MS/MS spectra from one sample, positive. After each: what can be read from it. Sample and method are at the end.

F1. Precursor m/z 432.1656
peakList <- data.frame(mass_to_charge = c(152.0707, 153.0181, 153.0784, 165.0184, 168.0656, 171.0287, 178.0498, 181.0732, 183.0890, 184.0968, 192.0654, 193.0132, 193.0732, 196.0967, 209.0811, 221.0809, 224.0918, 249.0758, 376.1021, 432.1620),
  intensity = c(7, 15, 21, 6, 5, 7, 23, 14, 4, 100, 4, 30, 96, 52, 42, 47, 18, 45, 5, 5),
  label = c("C8H10NO2+", "C7H5O4+", "C8H11NO2+•", "C8H5O4+", "C8H10NO3+", "C7H7O5+", "C9H8NO3+", "C9H11NO3+•", NA, "C9H14NO3+ from *Nc1cc(OC)c(OC)c(OC)c1", "C10H10NO3+", "C9H5O5+", "C10H11NO3+•", "C10H14NO3+", "C11H13O4+ from *Oc1cc(O)c2c(c1)OC(C)(C)CC2=O", "C12H13O4+ from *COc1cc(O)c2c(c1)OC(C)(C)CC2=O", "C11H14NO4+ from *CC(=O)Nc1cc(OC)c(OC)c(OC)c1", "C13H13O5+ from *C(=O)COc1cc(O)c2c(c1)OC(C)(C)CC2=O", "C18H18NO8+ (loss of C4H8)", "precursor"))
Which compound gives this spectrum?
[M+H]+ of C22H25NO8, probably COc1cc(NC(=O)COc2cc(O)c3c(c2)OC(C)(C)CC3=O)cc(OC)c1OC. Eluted at 516 s.
Structure candidates for C22H25NO8 [M+H]+, most likely first: 0.73 COc1cc(NC(=O)COc2cc(O)c3c(c2)OC(C)(C)CC3=O)cc(OC)c1OC | 0.27 other

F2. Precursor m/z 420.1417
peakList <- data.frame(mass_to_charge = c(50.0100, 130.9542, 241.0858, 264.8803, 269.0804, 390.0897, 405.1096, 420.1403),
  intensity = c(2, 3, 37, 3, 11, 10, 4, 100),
  label = c(NA, NA, "C15H13O3+", NA, "C16H13O4+", NA, NA, "precursor"))
Annotation?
Best ion formula, uncertain: C22H23NNaO6+. Eluted at 513 s.

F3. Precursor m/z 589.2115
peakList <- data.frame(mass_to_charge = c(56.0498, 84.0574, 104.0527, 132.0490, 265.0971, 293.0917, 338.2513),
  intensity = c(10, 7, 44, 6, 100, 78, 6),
  label = c("C3H6N+", NA, "C4H10NS+", NA, NA, NA, NA))
Annotation?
Likely CSCCC(NC(=O)C(Cc1ccccc1)n1c(=O)[nH]c2ccccc2c1=O)C(=O)NC(Cc1ccccc1)C(=O)O or a close isomer (C31H32N4O6S, [M+H]+). Class: Carboxylic acids and derivatives. Eluted at 489 s.
Structure candidates for C31H32N4O6S [M+H]+, most likely first: 0.30 CSCCC(NC(=O)C(Cc1ccccc1)NC(=O)C(Cc1ccccc1)n1c(=O)[nH]c2ccccc2c1=O)C(=O)O | 0.30 CSCCC(NC(=O)C(Cc1ccccc1)n1c(=O)[nH]c2ccccc2c1=O)C(=O)NC(Cc1ccccc1)C(=O)O | 0.40 other

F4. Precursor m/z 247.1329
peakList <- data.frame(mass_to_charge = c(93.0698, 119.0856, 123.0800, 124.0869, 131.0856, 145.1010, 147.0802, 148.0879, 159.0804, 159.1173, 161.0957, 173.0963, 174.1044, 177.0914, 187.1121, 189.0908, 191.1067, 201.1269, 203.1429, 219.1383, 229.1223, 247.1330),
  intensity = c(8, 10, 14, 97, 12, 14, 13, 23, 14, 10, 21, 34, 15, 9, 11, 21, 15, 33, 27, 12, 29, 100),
  label = c("C7H9+", "C9H11+", "C8H11O+", NA, "C10H11+", "C11H13+", "C10H11O+", "C10H12O+•", "C11H11O+ (loss of C4H8O2)", "C12H15+ (loss of C3H4O3)", "C11H13O+ (loss of C4H6O2)", "C12H13O+ (loss of C3H6O2)", "C12H14O+•", "C11H13O2+ (loss of C4H6O)", "C13H15O+ (loss of C2H4O2)", "C12H13O2+ (loss of C3H6O)", "C12H15O2+ (loss of C3H4O)", "C14H17O+ (loss of CH2O2)", "C14H19O+ (loss of CO2)", "C14H19O2+ (loss of CO)", "C15H17O2+ (loss of H2O)", "precursor"))
Annotation?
[M+H-2H2O]+ of C15H22O5; best candidate, uncertain: artemisinin, CC1CCC2C(C)C(=O)OC3OC4(C)CCC1C32OO4. Eluted at 518 s.
Structure candidates for C15H22O5 [M+H-2H2O]+, most likely first: 0.64 artemisinin, CC1CCC2C(C)C(=O)OC3OC4(C)CCC1C32OO4 | 0.36 other

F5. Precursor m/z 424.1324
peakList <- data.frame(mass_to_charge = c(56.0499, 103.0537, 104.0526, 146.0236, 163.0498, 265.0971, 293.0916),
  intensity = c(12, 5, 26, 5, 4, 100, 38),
  label = c("C3H6N+", "C8H7+", "C4H10NS+", NA, "C8H7N2O2+", "C16H13N2O2+", "C17H13N2O3+"))
Which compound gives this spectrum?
Best ion formula, uncertain: C22H22N3O4S+. Eluted at 495 s.
Structure candidates for C22H23N3O5S [M+H-H2O]+, most likely first: 0.15 CSCCC(NC(=O)C(Cc1ccccc1)n1c(O)nc2ccccc2c1=O)C(=O)O | 0.85 other

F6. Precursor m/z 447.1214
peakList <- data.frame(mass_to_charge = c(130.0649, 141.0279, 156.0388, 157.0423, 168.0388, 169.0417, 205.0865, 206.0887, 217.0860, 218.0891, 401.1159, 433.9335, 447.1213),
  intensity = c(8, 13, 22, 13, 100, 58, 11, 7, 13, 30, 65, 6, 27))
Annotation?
Precursor loses CH2O2 to 401.1159. By mass alone: 130.0649 C9H8N+. No formula scored well. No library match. Eluted at 527 s.

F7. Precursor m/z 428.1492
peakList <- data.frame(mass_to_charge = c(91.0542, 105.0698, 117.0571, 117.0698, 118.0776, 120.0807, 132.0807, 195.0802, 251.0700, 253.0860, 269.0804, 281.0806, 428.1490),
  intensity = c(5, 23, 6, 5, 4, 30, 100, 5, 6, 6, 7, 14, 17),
  label = c("C7H7+", "C8H9+", NA, "C9H9+", NA, "C8H10N+", "C9H10N+", "C14H11O+", "C16H11O3+", "C16H13O3+", "C16H13O4+", "C17H13O4+", "precursor"))
Annotation?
Ion formula C26H22NO5+; adduct and structure open. Eluted at 486 s.
Structure candidates, most likely first: 0.30 COc1ccc(-c2cc(=O)oc3cc(OCC(=O)NCC(O)c4ccccc4)ccc23)cc1 as [M+H-H2O]+ | 0.10 COc1ccc(-c2cc(=O)oc3cc(OCC(=O)N4CCc5ccccc54)ccc23)cc1 as [M+H]+ (in silico) | 0.60 other

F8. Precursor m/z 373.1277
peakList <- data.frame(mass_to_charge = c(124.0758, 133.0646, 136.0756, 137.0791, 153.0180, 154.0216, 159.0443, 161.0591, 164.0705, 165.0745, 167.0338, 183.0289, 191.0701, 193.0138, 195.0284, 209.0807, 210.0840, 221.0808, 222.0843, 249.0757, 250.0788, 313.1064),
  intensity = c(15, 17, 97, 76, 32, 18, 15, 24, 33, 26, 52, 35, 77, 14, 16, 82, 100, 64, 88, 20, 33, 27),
  label = c(NA, "C9H9O+", NA, NA, "C7H5O4+", NA, "C10H7O2+", "C10H9O2+", NA, NA, "C8H7O4+", "C8H7O5+", "C11H11O3+", "C9H5O5+", "C9H7O5+", "C11H13O4+", NA, "C12H13O4+", NA, "C13H13O5+", NA, "C18H17O5+ (loss of C2H4O2)"))
Best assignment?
Best ion formula, uncertain: C20H21O7+. Eluted at 534 s.

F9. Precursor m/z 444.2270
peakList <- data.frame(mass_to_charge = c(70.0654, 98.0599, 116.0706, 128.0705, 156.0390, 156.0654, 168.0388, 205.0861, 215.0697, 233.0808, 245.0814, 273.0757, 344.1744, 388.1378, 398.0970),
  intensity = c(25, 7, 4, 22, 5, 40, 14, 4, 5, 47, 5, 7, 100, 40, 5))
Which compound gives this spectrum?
By mass alone: 156.0654 C7H10NO3+, 128.0705 C6H10NO2+, 98.0599 C5H8NO+, 70.0654 C4H8N+. Commonly read as 70.0654 (proline immonium), though other structures fit. No formula scored well. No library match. Eluted at 486 s.

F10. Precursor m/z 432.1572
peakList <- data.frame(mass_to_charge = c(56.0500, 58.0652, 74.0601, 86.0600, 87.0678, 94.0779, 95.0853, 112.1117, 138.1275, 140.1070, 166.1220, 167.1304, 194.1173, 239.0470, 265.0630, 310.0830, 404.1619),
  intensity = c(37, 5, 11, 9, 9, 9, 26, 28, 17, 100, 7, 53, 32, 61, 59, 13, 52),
  label = c("C3H6N+", "C3H8N+", "C3H8NO+", "C4H8NO+", NA, NA, "C7H11+", "C7H14N+", "C9H16N+", "C8H14NO+", "C10H16NO+", NA, "C11H16NO2+", "C12H12ClO3+", "C14H14ClO3+", "C15H17ClNO4+", "C22H27ClNO4+ (loss of CO)"))
Identity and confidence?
Best ion formula, uncertain: C23H27ClNO5+. Eluted at 489 s.

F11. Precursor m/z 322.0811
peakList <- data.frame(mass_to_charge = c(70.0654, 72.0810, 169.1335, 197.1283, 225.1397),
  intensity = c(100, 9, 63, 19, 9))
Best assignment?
By mass alone: 169.1335 C9H17N2O+, 72.0810 C4H10N+, 70.0654 C4H8N+. Commonly read as 70.0654 (proline immonium), though other structures fit. No formula scored well. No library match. Eluted at 485 s.

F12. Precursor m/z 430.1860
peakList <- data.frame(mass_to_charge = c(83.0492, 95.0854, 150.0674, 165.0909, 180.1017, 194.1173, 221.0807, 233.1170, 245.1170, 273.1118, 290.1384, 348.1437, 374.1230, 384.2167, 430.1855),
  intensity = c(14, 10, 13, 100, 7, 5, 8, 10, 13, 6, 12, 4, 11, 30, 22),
  label = c("C5H7O+", "C7H11+", "C9H10O2+•", "C10H13O2+", "C10H14NO2+", "C11H16NO2+", "C12H13O4+", "C14H17O3+", "C15H17O3+", "C16H17O4+", "C16H20NO4+", "C18H22NO6+ (loss of C5H6O)", "C19H20NO7+ (loss of C4H8)", NA, "precursor"))
Identity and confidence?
[M+H]+ of C23H27NO7; best candidate, uncertain: COc1ccc(CCNC(=O)COc2cc(O)c3c(c2)OC(C)(C)CC3=O)cc1OC. Class: Benzopyrans. Eluted at 481 s.
Structure candidates for C23H27NO7 [M+H]+, most likely first: 0.62 COc1ccc(CCNC(=O)COc2cc(O)c3c(c2)OC(C)(C)CC3=O)cc1OC | 0.38 other

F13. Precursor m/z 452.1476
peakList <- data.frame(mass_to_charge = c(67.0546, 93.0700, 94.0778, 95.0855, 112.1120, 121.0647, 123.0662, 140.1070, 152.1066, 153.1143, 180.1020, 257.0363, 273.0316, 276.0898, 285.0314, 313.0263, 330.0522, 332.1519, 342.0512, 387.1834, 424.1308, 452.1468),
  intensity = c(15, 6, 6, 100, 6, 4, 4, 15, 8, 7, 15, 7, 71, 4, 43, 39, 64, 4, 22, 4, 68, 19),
  label = c("C5H7+", "C7H9+", NA, "C7H11+", "C7H14N+", "C8H9O+", NA, "C8H14NO+", "C9H14NO+", NA, "C10H14NO2+", NA, NA, NA, NA, NA, NA, NA, NA, NA, NA, "precursor"))
What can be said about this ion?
[M+Na]+ of C26H23NO5; best candidate, uncertain: Cc1c(OCC(=O)NCC(O)c2ccccc2)ccc2c(-c3ccccc3)cc(=O)oc12. Another ion of the same compound would help confirm this. Eluted at 524 s.

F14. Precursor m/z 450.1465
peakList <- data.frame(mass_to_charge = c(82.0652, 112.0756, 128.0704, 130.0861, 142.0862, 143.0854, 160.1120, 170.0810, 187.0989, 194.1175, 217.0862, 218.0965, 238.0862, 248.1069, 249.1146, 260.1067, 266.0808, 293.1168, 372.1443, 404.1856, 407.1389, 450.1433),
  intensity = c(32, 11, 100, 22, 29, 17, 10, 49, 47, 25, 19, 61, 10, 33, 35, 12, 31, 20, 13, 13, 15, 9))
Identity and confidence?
By mass alone: 170.0810 C8H12NO3+, 160.1120 C11H14N+, 143.0854 C11H11+, 142.0862 C7H12NO2+, 130.0861 C6H12NO2+, 128.0704 C6H10NO2+, 112.0756 C6H10NO+, 82.0652 C5H8N+. No formula scored well. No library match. Eluted at 497 s.

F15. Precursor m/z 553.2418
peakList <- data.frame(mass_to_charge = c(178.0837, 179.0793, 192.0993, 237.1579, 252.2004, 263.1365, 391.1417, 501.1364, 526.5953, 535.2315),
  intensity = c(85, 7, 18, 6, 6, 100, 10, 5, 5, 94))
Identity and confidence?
Precursor loses H2O to 535.2315. Tentative formulas, best first: C30H34N4NaO5+ (score 0.25, explains 85%). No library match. Eluted at 502 s.

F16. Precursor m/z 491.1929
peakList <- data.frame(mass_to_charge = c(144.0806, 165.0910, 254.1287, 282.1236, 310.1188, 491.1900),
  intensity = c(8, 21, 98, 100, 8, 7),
  label = c("C10H10N+", "C10H13O2+", "C15H16N3O+", "C16H16N3O2+", "C17H16N3O3+", "precursor"))
What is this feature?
Best ion formula, uncertain: C26H27N4O6+. Eluted at 509 s.

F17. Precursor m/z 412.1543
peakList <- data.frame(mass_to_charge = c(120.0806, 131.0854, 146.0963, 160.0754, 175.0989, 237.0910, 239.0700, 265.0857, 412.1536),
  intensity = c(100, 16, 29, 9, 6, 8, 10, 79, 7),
  label = c("C8H10N+", "C10H11+", "C10H12N+", "C10H10NO+", NA, "C16H13O2+", "C15H11O3+ from *Oc1ccc2c(-c3ccccc3)cc(=O)oc2c1", "C17H13O3+ from *C(C)Oc1ccc2c(-c3ccccc3)cc(=O)oc2c1", "precursor"))
What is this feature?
[M+H-H2O]+ of C26H23NO5, probably CC(Oc1ccc2c(-c3ccccc3)cc(=O)oc2c1)C(=O)NCC(O)c1ccccc1. Eluted at 503 s.
Structure candidates for C26H23NO5 [M+H-H2O]+, most likely first: 0.79 CC(Oc1ccc2c(-c3ccccc3)cc(=O)oc2c1)C(=O)NCC(O)c1ccccc1 | 0.21 other

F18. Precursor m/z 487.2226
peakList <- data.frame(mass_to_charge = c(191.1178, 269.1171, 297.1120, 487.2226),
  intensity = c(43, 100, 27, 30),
  label = c("C11H15N2O+", "C17H17O3+", "C18H17O4+", "precursor"))
What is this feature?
Likely Cc1c(CC(=O)N2CC3CC(C2)c2cccc(=O)n2C3)c(=O)oc2cc3occ(C(C)(C)C)c3cc12 or a close isomer (C29H30N2O5, [M+H]+). Class: Coumarins and derivatives. Eluted at 487 s.
Structure candidates for C29H30N2O5 [M+H]+, most likely first: 0.35 Cc1c(CC(=O)N2CC3CC(C2)c2cccc(=O)n2C3)c(=O)oc2cc3occ(C(C)(C)C)c3cc12 | 0.65 other

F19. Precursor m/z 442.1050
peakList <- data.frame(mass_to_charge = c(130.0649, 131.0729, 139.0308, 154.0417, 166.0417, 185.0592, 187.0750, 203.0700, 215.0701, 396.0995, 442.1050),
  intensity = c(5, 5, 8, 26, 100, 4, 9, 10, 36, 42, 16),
  label = c("C9H8N+", NA, "C8H8Cl+", "C8H9ClN+", "C9H9ClN+", "C12H9O2+ from *c1ccc2c3c(c(=O)oc2c1)CCC3", "C12H11O2+ from *c1ccc2c3c(c(=O)oc2c1)CCC3", "C12H11O3+ from *Oc1ccc2c3c(c(=O)oc2c1)CCC3", "C13H11O3+ from *COc1ccc2c3c(c(=O)oc2c1)CCC3", "C22H19ClNO4+ (loss of CH2O2)", "precursor"))
What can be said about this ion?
[M+H]+ of C23H20ClNO6, probably O=C(COc1ccc2c3c(c(=O)oc2c1)CCC3)NC(Cc1ccc(Cl)cc1)C(=O)O. Class: Carboxylic acids and derivatives. Eluted at 485 s.
Structure candidates for C23H20ClNO6 [M+H]+, most likely first: 0.73 O=C(COc1ccc2c3c(c(=O)oc2c1)CCC3)NC(Cc1ccc(Cl)cc1)C(=O)O | 0.27 other

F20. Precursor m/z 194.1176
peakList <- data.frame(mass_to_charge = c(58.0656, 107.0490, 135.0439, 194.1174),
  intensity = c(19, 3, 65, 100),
  label = c("C3H8N+", "C7H7O+ (loss of C4H9NO)", "C8H7O2+ (loss of C3H9N)", "precursor"))
Annotation?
Tentatively (4-carboxyphenyl)methyl-trimethylazanium, C[N+](C)(C)Cc1ccc(C(=O)O)cc1 or a related isomer (C11H16NO2, [M]+). Eluted at 529 s.
Structure candidates for C11H16NO2 [M]+, most likely first: 0.39 (4-carboxyphenyl)methyl-trimethylazanium, C[N+](C)(C)Cc1ccc(C(=O)O)cc1 | 0.06 (3-carboxyphenyl)methyl-trimethylazanium, C[N+](C)(C)Cc1cccc(C(=O)O)c1 | 0.55 other

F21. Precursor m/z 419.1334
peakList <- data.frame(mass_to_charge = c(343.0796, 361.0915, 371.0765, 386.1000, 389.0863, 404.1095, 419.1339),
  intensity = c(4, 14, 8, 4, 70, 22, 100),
  label = c(NA, "C18H17O8+ (loss of C3H6O)", "C19H15O8+ (loss of C2H8O)", NA, "C19H17O9+ (loss of C2H6)", "C20H20O9+•", "precursor"))
Annotation?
Tentatively 7-Hydroxy-3,3',4',5,6,8-hexamethoxyflavone, COc1ccc(-c2oc3c(OC)c(O)c(OC)c(OC)c3c(=O)c2OC)cc1OC or a related isomer (C21H22O9, [M+H]+). Eluted at 507 s.
Structure candidates for C21H22O9 [M+H]+, most likely first: 0.30 COc1ccc(-c2oc3c(OC)c(OC)c(OC)c(O)c3c(=O)c2OC)cc1OC | 0.07 Natsudaidain, COc1ccc(-c2oc3c(OC)c(OC)c(OC)c(OC)c3c(=O)c2O)cc1OC | 0.05 7-Hydroxy-3,3',4',5,6,8-hexamethoxyflavone, COc1ccc(-c2oc3c(OC)c(O)c(OC)c(OC)c3c(=O)c2OC)cc1OC | 0.03 Gardenin A, COc1cc(-c2cc(=O)c3c(O)c(OC)c(OC)c(OC)c3o2)cc(OC)c1OC | 0.55 other

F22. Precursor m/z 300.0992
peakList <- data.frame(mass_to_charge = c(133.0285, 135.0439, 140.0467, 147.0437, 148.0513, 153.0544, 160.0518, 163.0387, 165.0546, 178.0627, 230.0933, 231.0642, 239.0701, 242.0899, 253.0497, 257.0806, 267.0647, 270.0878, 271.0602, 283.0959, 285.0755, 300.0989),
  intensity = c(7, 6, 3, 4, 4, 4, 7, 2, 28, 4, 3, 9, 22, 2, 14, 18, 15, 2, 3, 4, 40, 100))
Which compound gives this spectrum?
Likely calcium adduct ion: CaC11H20N2O5+. Eluted at 484 s.

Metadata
Acquired on: Q Exactive
Study design: A mixture of natural products from an NIH library was exposed to UV light and compared with the unexposed mixture. Acetonitrile solvent blanks were run alongside. The aim is to track photochemical transformation of the compounds.
Preparation in this study: Natural product library mixture, with and without UV exposure, analysed by LC-MS on a Q Exactive.
Sample metadata: material: natural products mixture; treatment: no UV (control)
Title: NIH Natural products mixture exposed to UV light
Keywords: Natural Products
Accession: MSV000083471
